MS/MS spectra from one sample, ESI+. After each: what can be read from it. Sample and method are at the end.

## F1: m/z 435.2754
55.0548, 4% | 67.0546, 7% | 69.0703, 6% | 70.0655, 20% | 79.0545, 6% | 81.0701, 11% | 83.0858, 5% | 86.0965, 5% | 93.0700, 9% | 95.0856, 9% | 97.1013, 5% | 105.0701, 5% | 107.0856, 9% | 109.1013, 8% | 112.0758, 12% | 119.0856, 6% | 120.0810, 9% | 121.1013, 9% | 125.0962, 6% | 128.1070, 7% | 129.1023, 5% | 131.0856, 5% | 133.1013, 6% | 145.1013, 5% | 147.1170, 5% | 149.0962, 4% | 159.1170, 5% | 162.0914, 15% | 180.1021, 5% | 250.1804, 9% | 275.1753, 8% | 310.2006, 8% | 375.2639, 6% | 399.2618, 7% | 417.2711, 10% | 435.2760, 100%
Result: Small ions: 159.1170 C12H15+, 147.1170 C11H15+, 145.1013 C11H13+, 131.0856 C10H11+, 120.0810 C8H10N+, 119.0856 C9H11+, 109.1013 C8H13+, 107.0856 C8H11+, 105.0701 C8H9+, 97.1013 C7H13+, 95.0856 C7H11+, 93.0700 C7H9+, 86.0965 C5H12N+, 83.0858 C6H11+, 81.0701 C6H9+, 79.0545 C6H7+, 70.0655 C4H8N+, 69.0703 C5H9+, 67.0546 C5H7+, 55.0548 C4H7+. Often a marker: 120.0810 (phenylalanine immonium), 86.0965 (leucine or isoleucine immonium), 70.0655 (proline immonium); isomers are possible. Observed at 4.1 min.

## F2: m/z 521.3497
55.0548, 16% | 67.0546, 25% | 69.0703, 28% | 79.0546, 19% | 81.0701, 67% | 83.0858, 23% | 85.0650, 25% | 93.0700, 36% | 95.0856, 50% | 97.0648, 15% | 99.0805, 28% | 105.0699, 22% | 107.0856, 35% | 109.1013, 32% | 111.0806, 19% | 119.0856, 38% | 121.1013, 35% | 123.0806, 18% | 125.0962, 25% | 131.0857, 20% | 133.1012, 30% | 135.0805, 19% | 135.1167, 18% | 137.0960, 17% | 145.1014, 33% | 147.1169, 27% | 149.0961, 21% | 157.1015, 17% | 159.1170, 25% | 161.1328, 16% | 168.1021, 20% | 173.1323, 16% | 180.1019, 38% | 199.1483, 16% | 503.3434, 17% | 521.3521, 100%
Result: Small ions: 173.1323 C13H17+, 161.1328 C12H17+, 159.1170 C12H15+, 157.1015 C12H13+, 147.1169 C11H15+, 145.1014 C11H13+, 135.1167 C10H15+, 131.0857 C10H11+, 119.0856 C9H11+, 109.1013 C8H13+, 107.0856 C8H11+, 105.0699 C8H9+, 95.0856 C7H11+, 93.0700 C7H9+, 83.0858 C6H11+, 81.0701 C6H9+, 79.0546 C6H7+, 69.0703 C5H9+, 67.0546 C5H7+, 55.0548 C4H7+. Observed at 4.1 min.

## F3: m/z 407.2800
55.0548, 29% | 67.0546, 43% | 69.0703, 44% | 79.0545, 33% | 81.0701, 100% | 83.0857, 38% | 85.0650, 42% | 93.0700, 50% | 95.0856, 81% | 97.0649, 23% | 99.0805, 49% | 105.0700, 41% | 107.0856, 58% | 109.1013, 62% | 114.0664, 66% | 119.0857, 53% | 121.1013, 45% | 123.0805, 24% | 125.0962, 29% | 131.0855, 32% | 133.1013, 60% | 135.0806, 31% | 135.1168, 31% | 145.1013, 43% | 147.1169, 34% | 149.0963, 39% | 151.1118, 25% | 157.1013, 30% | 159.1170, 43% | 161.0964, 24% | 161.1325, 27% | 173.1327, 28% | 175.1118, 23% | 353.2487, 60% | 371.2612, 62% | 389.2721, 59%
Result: Likely formula C24H38O5 ([M+H]+, ion C24H39O5+). Likely class: Steroids and steroid derivatives. A better scan would help confirm this. Observed at 4.1 min.
Possible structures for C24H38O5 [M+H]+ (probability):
- CC(CCC(=O)O)C1CCC2C3C(=O)C(O)C4CC(O)CCC4(C)C3CCC12C 0.13
- 3alpha,12beta-Dihydroxy-11-oxo-5beta-cholan-24-oic Acid, CC(CCC(=O)O)C1CCC2C3CCC4CC(O)CCC4(C)C3C(=O)C(O)C12C 0.05
- 7-Ketodeoxycholic acid, CC(CCC(=O)O)C1CCC2C3C(=O)CC4CC(O)CCC4(C)C3CC(O)C12C 0.04
- CC(CCC(=O)O)C1CCC2C3CCC4CC(O)CCC4(C)C3CC(=O)OC12C 0.04
- other 0.74
Annotated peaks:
- m/z 55.0548 C4H7+
- m/z 67.0546 C5H7+
- m/z 69.0703 C5H9+
- m/z 79.0545 C6H7+
- m/z 81.0701 C6H9+
- m/z 83.0857 C6H11+
- m/z 85.0650 C5H9O+
- m/z 93.0700 C7H9+
- m/z 95.0856 C7H11+
- m/z 97.0649 C6H9O+
- m/z 99.0805 C6H11O+
- m/z 105.0700 C8H9+
- m/z 107.0856 C8H11+
- m/z 109.1013 C8H13+
- m/z 119.0857 C9H11+
- m/z 123.0805 C8H11O+
- m/z 125.0962 C8H13O+
- m/z 131.0855 C10H11+
- m/z 135.0806 C9H11O+
- m/z 135.1168 C10H15+
- m/z 145.1013 C11H13+
- m/z 147.1169 C11H15+
- m/z 149.0963 C10H13O+
- m/z 151.1118 C10H15O+
- m/z 157.1013 C12H13+
- m/z 159.1170 C12H15+
- m/z 161.0964 C11H13O+
- m/z 161.1325 C12H17+
- m/z 173.1327 C13H17+
- m/z 175.1118 C12H15O+
- m/z 353.2487 C24H33O2+ loss of 3 H2O

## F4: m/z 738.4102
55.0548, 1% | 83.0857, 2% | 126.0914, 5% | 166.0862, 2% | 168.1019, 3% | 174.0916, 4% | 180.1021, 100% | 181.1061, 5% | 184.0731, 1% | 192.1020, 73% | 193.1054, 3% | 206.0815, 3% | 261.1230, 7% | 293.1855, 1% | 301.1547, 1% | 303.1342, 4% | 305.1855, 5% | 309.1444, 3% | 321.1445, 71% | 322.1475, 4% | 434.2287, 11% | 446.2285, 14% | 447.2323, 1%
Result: Tentative composition C39H56N5O9+. Observed at 4.1 min.
Annotated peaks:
- m/z 126.0914 C7H12NO+
- m/z 174.0916 C11H12NO+
- m/z 180.1021 C10H14NO2+
- m/z 192.1020 C11H14NO2+
- m/z 261.1230 C14H17N2O3+
- m/z 305.1855 C17H25N2O3+
- m/z 321.1445 C16H21N2O5+
- m/z 434.2287 C22H32N3O6+
- m/z 446.2285 C23H32N3O6+

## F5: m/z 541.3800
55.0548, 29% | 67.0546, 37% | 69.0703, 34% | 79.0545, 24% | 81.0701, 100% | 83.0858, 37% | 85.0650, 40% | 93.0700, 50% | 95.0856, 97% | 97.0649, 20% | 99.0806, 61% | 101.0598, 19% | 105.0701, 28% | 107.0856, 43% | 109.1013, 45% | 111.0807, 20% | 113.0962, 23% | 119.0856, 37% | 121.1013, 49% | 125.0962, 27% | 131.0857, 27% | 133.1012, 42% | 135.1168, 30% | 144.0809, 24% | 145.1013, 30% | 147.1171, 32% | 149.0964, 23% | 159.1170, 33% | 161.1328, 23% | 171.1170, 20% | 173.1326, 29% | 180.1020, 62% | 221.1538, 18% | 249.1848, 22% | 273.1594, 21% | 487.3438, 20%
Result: Small ions: 173.1326 C13H17+, 171.1170 C13H15+, 161.1328 C12H17+, 159.1170 C12H15+, 147.1171 C11H15+, 145.1013 C11H13+, 144.0809 C10H10N+, 135.1168 C10H15+, 131.0857 C10H11+, 119.0856 C9H11+, 109.1013 C8H13+, 107.0856 C8H11+, 105.0701 C8H9+, 95.0856 C7H11+, 93.0700 C7H9+, 83.0858 C6H11+, 81.0701 C6H9+, 79.0545 C6H7+, 69.0703 C5H9+, 67.0546 C5H7+, 55.0548 C4H7+. Observed at 4.1 min.

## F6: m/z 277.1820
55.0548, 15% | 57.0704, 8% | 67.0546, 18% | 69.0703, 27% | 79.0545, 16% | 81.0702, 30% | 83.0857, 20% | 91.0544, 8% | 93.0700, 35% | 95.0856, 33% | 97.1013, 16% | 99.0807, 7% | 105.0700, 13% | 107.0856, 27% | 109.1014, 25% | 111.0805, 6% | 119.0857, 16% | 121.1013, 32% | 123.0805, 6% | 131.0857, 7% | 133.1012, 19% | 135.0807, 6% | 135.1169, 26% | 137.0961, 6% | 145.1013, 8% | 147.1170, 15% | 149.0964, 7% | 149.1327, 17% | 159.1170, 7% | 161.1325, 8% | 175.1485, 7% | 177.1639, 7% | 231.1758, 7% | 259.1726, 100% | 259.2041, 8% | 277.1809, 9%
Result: Tentative composition C17H25O3+. Observed at 4.1 min.
Annotated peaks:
- m/z 55.0548 C4H7+
- m/z 57.0704 C4H9+
- m/z 67.0546 C5H7+
- m/z 69.0703 C5H9+
- m/z 79.0545 C6H7+ loss of C11H18O3
- m/z 81.0702 C6H9+ loss of C11H16O3
- m/z 83.0857 C6H11+ loss of C11H14O3
- m/z 91.0544 C7H7+ loss of C10H18O3
- m/z 93.0700 C7H9+ loss of C10H16O3
- m/z 95.0856 C7H11+ loss of C10H14O3
- m/z 97.1013 C7H13+ loss of C10H12O3
- m/z 99.0807 C6H11O+ loss of C11H14O2
- m/z 105.0700 C8H9+ loss of C9H16O3
- m/z 107.0856 C8H11+ loss of C9H14O3
- m/z 109.1014 C8H13+ loss of C9H12O3
- m/z 111.0805 C7H11O+ loss of C10H14O2
- m/z 119.0857 C9H11+ loss of C8H14O3
- m/z 123.0805 C8H11O+ loss of C9H14O2
- m/z 131.0857 C10H11+ loss of C7H14O3
- m/z 135.0807 C9H11O+ loss of C8H14O2
- m/z 135.1169 C10H15+ loss of C7H10O3
- m/z 137.0961 C9H13O+ loss of C8H12O2
- m/z 145.1013 C11H13+ loss of C6H12O3
- m/z 147.1170 C11H15+ loss of C6H10O3
- m/z 149.0964 C10H13O+ loss of C7H12O2
- m/z 149.1327 C11H17+ loss of C6H8O3
- m/z 159.1170 C12H15+ loss of C5H10O3
- m/z 161.1325 C12H17+ loss of C5H8O3
- m/z 175.1485 C13H19+ loss of C4H6O3
- m/z 177.1639 C13H21+ loss of C4H4O3
- m/z 231.1758 C16H23O+ loss of CH2O2
- m/z 277.1809 C17H25O3+ precursor

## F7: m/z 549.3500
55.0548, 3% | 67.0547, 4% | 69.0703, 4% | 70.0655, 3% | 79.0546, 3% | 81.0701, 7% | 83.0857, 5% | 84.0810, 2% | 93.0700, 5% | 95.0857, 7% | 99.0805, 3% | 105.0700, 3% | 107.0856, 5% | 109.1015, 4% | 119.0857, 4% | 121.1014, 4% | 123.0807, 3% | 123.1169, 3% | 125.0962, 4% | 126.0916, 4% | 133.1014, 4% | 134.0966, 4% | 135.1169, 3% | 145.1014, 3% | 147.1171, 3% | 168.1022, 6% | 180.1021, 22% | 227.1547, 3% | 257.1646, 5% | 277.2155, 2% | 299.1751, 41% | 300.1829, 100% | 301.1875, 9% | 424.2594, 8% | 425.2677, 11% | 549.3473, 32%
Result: Small ions: 95.0857 C7H11+, 93.0700 C7H9+, 81.0701 C6H9+. Observed at 4.1 min.

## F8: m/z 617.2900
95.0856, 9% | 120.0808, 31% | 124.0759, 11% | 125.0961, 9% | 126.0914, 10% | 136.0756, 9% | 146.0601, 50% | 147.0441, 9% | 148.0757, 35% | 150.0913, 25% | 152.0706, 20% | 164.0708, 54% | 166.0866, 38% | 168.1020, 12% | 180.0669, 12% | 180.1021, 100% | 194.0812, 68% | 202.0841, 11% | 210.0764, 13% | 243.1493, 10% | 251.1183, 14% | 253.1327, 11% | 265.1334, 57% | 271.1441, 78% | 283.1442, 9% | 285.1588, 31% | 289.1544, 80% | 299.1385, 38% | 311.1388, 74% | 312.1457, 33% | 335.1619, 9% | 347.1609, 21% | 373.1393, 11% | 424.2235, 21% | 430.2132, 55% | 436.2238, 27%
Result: Small ions: 120.0808 C8H10N+, 95.0856 C7H11+. Often a marker: 120.0808 (phenylalanine immonium); isomers are possible. Observed at 4.1 min.

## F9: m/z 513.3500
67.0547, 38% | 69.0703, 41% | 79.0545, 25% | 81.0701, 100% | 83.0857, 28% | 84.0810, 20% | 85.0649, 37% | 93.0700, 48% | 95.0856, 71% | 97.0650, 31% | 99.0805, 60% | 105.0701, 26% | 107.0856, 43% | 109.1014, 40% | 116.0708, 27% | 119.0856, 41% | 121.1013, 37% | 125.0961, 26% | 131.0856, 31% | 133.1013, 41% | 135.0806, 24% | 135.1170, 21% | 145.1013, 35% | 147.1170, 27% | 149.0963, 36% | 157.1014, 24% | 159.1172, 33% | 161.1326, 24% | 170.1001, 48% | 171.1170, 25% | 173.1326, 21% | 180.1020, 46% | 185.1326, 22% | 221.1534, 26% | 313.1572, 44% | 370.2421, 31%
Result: Small ions: 173.1326 C13H17+, 171.1170 C13H15+, 161.1326 C12H17+, 159.1172 C12H15+, 157.1014 C12H13+, 147.1170 C11H15+, 145.1013 C11H13+, 135.1170 C10H15+, 131.0856 C10H11+, 119.0856 C9H11+, 116.0708 C5H10NO2+, 109.1014 C8H13+, 107.0856 C8H11+, 105.0701 C8H9+, 95.0856 C7H11+, 93.0700 C7H9+, 84.0810 C5H10N+, 83.0857 C6H11+, 81.0701 C6H9+, 79.0545 C6H7+, 69.0703 C5H9+, 67.0547 C5H7+. Often a marker: 84.0810 (lysine or pipecolate immonium); isomers are possible. Observed at 4.1 min.

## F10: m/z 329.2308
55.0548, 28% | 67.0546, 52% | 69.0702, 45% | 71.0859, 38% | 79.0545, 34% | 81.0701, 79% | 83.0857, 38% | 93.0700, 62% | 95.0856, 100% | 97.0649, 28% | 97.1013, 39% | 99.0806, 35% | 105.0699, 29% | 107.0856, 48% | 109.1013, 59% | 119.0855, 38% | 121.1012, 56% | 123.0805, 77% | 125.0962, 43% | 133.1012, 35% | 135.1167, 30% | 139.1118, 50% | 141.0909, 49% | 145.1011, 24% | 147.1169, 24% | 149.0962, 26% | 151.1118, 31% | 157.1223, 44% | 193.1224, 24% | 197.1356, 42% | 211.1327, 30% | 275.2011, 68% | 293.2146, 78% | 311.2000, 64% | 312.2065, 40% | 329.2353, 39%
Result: Likely formula C18H32O5 ([M+H]+, ion C18H33O5+). Observed at 4.1 min.
Annotated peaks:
- m/z 55.0548 C4H7+
- m/z 67.0546 C5H7+
- m/z 69.0702 C5H9+
- m/z 71.0859 C5H11+
- m/z 79.0545 C6H7+
- m/z 81.0701 C6H9+
- m/z 83.0857 C6H11+
- m/z 93.0700 C7H9+
- m/z 95.0856 C7H11+
- m/z 97.0649 C6H9O+
- m/z 97.1013 C7H13+
- m/z 99.0806 C6H11O+
- m/z 105.0699 C8H9+
- m/z 107.0856 C8H11+
- m/z 109.1013 C8H13+
- m/z 119.0855 C9H11+
- m/z 123.0805 C8H11O+
- m/z 125.0962 C8H13O+
- m/z 135.1167 C10H15+ loss of C8H18O5
- m/z 139.1118 C9H15O+ loss of C9H18O4
- m/z 141.0909 C8H13O2+ loss of C10H20O3
- m/z 145.1011 C11H13+ loss of C7H20O5
- m/z 147.1169 C11H15+ loss of C7H18O5
- m/z 149.0962 C10H13O+ loss of C8H20O4
- m/z 151.1118 C10H15O+ loss of C8H18O4
- m/z 157.1223 C9H17O2+ loss of C9H16O3
- m/z 211.1327 C12H19O3+ loss of C6H14O2
- m/z 275.2011 C18H27O2+ loss of 3 H2O
- m/z 329.2353 C18H33O5+ precursor

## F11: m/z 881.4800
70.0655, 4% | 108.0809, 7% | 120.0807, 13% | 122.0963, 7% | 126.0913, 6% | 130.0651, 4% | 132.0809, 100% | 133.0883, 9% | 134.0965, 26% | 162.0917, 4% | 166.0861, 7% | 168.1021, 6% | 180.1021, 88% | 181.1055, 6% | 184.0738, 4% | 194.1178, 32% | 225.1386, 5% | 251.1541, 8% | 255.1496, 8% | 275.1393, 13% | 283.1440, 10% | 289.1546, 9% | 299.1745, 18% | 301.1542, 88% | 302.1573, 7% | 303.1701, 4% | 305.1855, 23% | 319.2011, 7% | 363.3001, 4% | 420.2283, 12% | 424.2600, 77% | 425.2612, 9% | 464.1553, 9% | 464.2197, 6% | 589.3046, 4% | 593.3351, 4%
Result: Small ions: 134.0965 C9H12N+, 132.0809 C9H10N+, 122.0963 C8H12N+, 120.0807 C8H10N+, 108.0809 C7H10N+. Observed at 4.1 min.

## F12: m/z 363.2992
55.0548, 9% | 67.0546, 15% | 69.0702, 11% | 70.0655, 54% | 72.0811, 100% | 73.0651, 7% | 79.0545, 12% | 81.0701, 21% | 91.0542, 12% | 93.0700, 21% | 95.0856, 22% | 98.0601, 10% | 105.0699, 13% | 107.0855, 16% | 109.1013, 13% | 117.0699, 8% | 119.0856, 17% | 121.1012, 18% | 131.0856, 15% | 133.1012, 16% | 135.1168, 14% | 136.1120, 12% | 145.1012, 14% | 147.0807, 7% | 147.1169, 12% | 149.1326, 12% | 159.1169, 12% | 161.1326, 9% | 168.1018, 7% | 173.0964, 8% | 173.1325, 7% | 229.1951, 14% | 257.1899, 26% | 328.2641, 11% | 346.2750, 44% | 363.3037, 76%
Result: Precursor loses H2O + NH3 to 328.2641. Tentative formulas, best first: C22H39N2O2+ (94% of fragment height). If right, neutral C22H38N2O2, [M+H]+. If C22H39N2O2+: main product ions: 346.2750 C22H36NO2+, 328.2641 C22H34NO+, 229.1951 C17H25+, 173.1325 C13H17+, 173.0964 C12H13O+, 168.1018 C9H14NO2+, 161.1326 C12H17+, 159.1169 C12H15+, 149.1326 C11H17+, 147.1169 C11H15+, 147.0807 C10H11O+, 145.1012 C11H13+, 136.1120 C9H14N+, 135.1168 C10H15+, 131.0856 C10H11+, 119.0856 C9H11+, 117.0699 C9H9+, 109.1013 C8H13+, 107.0855 C8H11+, 105.0699 C8H9+, 98.0601 C5H8NO+, 95.0856 C7H11+, 93.0700 C7H9+, 91.0542 C7H7+, 81.0701 C6H9+, 79.0545 C6H7+, 73.0651 C4H9O+, 72.0811 C4H10N+, 70.0655 C4H8N+, 69.0702 C5H9+, 67.0546 C5H7+, 55.0548 C4H7+. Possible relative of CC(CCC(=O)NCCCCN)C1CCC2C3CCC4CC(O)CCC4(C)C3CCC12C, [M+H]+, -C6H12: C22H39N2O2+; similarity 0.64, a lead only. Observed at 4.1 min.

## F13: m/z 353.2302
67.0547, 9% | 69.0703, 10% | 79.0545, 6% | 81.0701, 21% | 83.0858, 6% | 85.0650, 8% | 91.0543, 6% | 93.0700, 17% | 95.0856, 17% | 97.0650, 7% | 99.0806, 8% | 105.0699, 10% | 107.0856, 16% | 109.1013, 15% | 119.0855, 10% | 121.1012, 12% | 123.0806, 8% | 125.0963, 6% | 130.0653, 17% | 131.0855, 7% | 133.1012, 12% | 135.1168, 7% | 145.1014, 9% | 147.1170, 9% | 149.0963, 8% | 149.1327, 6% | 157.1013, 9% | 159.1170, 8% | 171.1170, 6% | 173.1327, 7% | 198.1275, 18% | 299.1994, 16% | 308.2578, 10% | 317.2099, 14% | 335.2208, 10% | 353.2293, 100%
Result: Likely formula C18H34O5 ([M+Na]+, ion C18H34NaO5+). Observed at 4.1 min.
Annotated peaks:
- m/z 67.0547 C5H7+
- m/z 69.0703 C5H9+
- m/z 79.0545 C6H7+
- m/z 81.0701 C6H9+
- m/z 83.0858 C6H11+
- m/z 85.0650 C5H9O+
- m/z 91.0543 C7H7+
- m/z 93.0700 C7H9+
- m/z 95.0856 C7H11+
- m/z 97.0650 C6H9O+
- m/z 99.0806 C6H11O+
- m/z 105.0699 C8H9+
- m/z 107.0856 C8H11+
- m/z 109.1013 C8H13+
- m/z 119.0855 C9H11+
- m/z 123.0806 C8H11O+
- m/z 125.0963 C8H13O+
- m/z 131.0855 C10H11+
- m/z 135.1168 C10H15+
- m/z 145.1014 C11H13+
- m/z 147.1170 C11H15+
- m/z 149.0963 C10H13O+
- m/z 149.1327 C11H17+
- m/z 157.1013 C12H13+ loss of C6H21NaO5
- m/z 159.1170 C12H15+ loss of C6H19NaO5
- m/z 171.1170 C13H15+ loss of C5H19NaO5
- m/z 173.1327 C13H17+ loss of C5H17NaO5
- m/z 335.2208 C18H32NaO4+ loss of H2O
- m/z 353.2293 C18H34NaO5+ precursor

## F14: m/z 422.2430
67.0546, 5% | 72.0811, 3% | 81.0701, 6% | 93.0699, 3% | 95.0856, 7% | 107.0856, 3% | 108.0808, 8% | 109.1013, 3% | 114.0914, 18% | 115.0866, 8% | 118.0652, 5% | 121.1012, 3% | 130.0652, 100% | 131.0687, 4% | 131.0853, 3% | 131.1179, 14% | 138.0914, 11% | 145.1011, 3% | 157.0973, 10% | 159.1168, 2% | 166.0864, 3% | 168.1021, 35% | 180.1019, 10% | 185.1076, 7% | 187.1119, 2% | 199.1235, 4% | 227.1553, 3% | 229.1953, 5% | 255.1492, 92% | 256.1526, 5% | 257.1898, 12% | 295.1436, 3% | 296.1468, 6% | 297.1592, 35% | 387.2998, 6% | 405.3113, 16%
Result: Likely formula C25H31N3O3 ([M+H]+, ion C25H32N3O3+). A better scan would help confirm this. Observed at 4.2 min.
Annotated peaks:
- m/z 67.0546 C5H7+
- m/z 81.0701 C6H9+
- m/z 95.0856 C7H11+
- m/z 108.0808 C7H10N+
- m/z 114.0914 C6H12NO+
- m/z 115.0866 C5H11N2O+
- m/z 118.0652 C8H8N+
- m/z 130.0652 C9H8N+
- m/z 131.1179 C6H15N2O+
- m/z 138.0914 C8H12NO+
- m/z 157.0973 C7H13N2O2+
- m/z 168.1021 C9H14NO2+
- m/z 180.1019 C10H14NO2+
- m/z 185.1076 C12H13N2+
- m/z 229.1953 C17H25+ loss of C8H7N3O3
- m/z 255.1492 C16H19N2O+ loss of C9H13NO2
- m/z 257.1898 C18H25O+ loss of C7H7N3O2
- m/z 297.1592 C18H21N2O2+ loss of C7H11NO

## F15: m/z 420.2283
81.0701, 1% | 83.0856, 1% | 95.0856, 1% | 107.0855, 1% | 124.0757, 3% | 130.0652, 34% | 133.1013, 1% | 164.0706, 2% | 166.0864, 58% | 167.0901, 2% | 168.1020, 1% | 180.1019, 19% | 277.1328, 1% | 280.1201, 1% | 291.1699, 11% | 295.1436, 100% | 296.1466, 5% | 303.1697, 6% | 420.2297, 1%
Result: Tentative composition C25H30N3O3+. Observed at 4.2 min.
Annotated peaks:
- m/z 130.0652 C9H8N+
- m/z 166.0864 C9H12NO2+
- m/z 180.1019 C10H14NO2+
- m/z 291.1699 C16H23N2O3+ loss of C9H7N
- m/z 295.1436 C18H19N2O2+ loss of C7H11NO
- m/z 303.1697 C17H23N2O3+ loss of C8H7N
- m/z 420.2297 C25H30N3O3+ precursor

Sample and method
Source: Homo sapiens
Instrument: Q Exactive
Study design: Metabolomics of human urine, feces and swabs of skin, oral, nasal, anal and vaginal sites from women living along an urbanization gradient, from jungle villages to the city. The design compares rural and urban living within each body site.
Method: C18 positive ESI, Q Exactive
Material: feces
Extract: ethanol-water (9:1)
Clinical group: healthy
Title: Amerindians UrbanizationGradient
Tags: feces, urine, skin, urban
Repository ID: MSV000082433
